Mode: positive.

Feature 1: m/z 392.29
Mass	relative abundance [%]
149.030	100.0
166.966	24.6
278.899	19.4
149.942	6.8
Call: Reads as siloxane background ion. A better scan would help confirm this. Observed at 5.1 min.

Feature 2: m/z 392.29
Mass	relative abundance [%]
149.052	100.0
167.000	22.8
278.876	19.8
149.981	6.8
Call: Reads as siloxane background ion. A better scan would help confirm this. Observed at 5.5 min.

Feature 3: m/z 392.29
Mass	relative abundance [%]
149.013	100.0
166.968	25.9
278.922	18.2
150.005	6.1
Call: Reads as siloxane background ion. A better scan would help confirm this. Observed at 5.5 min.

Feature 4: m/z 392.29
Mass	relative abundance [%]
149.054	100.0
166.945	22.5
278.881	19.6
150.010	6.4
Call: Reads as siloxane background ion. A better scan would help confirm this. Observed at 5.5 min.

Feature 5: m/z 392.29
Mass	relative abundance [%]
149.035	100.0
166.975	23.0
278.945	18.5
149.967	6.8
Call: Reads as siloxane background ion. A better scan would help confirm this. Observed at 5.6 min.

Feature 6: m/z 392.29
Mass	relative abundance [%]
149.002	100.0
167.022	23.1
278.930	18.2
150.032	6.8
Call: Reads as siloxane background ion. A better scan would help confirm this. Observed at 5.6 min.

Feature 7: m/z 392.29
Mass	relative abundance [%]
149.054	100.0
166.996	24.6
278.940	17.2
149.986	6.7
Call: Reads as siloxane background ion. A better scan would help confirm this. Observed at 5.6 min.

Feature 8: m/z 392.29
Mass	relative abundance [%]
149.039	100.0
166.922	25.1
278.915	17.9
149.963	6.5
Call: Reads as siloxane background ion. A better scan would help confirm this. Observed at 5.6 min.

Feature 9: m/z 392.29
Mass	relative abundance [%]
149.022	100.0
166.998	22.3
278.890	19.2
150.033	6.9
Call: Reads as siloxane background ion. A better scan would help confirm this. Observed at 5.7 min.

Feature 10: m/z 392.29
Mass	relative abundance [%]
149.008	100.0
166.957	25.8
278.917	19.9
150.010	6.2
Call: Reads as siloxane background ion. A better scan would help confirm this. Observed at 5.8 min.

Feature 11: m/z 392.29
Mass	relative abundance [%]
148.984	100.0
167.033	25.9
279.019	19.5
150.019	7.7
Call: Reads as siloxane background ion. A better scan would help confirm this. Observed at 5.9 min.

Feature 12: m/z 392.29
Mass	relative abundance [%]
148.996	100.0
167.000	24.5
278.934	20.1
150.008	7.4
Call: Reads as siloxane background ion. A better scan would help confirm this. Observed at 5.9 min.

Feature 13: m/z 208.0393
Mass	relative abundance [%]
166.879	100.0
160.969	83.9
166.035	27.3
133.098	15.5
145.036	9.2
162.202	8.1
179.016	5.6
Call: Reads as inorganic or metal-containing ion. A better scan would help confirm this. Observed at 9.9 min.

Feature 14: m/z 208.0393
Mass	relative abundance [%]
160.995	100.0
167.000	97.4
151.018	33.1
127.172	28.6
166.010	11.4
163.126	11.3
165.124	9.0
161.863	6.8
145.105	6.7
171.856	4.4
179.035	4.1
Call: Reads as inorganic or metal-containing ion. A better scan would help confirm this. Observed at 10.0 min.

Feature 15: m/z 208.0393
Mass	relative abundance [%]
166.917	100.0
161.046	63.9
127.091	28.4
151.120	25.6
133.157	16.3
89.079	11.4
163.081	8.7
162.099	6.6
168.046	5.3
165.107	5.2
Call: Reads as inorganic or metal-containing ion. A better scan would help confirm this. Observed at 10.1 min.

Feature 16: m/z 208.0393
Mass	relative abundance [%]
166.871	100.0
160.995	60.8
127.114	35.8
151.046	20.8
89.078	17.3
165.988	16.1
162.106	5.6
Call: Reads as inorganic or metal-containing ion. A better scan would help confirm this. Observed at 10.2 min.

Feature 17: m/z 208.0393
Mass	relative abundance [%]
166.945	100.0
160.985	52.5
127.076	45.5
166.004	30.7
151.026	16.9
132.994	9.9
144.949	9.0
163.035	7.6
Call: Reads as inorganic or metal-containing ion. A better scan would help confirm this. Observed at 10.2 min.

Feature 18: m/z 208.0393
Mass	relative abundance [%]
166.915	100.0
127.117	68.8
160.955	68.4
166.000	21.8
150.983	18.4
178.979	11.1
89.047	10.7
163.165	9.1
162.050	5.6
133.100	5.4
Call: Reads as inorganic or metal-containing ion. A better scan would help confirm this. Observed at 10.2 min.

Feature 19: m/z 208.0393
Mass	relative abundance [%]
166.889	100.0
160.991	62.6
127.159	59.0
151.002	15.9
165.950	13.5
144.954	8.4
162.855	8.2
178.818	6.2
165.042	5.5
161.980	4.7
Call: Reads as inorganic or metal-containing ion. A better scan would help confirm this. Observed at 10.4 min.

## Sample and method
Organism: Thalassiosira pseudonana
MS platform: Thermo Scientific LTQ FT Ultra
Preparation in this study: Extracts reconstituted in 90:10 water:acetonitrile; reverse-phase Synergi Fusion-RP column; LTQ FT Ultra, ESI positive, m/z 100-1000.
Extract: 90:10 water:acetonitrile
Method: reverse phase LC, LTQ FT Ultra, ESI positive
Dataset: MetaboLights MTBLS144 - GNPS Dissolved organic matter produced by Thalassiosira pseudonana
Tags: Thalassiosira pseudonana
Accession: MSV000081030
